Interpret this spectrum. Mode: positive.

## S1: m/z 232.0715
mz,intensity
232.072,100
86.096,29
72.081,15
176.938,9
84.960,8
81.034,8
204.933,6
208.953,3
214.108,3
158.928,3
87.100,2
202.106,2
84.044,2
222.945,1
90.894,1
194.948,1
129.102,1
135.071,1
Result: Low-mass fragments fit 86.096 C5H12N+, 84.044 C4H6NO+, 81.034 C5H5O+. Often a marker: 86.096 (leucine or isoleucine immonium); isomers are possible. No formula scored well. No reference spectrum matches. Retention time: 48 s.

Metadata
Source given for the study: environmental samples
MS platform: Q Exactive
Preparation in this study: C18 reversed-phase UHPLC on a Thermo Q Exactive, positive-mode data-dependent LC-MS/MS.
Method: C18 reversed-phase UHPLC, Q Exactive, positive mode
Title: EMP 500 Metabolomics
MassIVE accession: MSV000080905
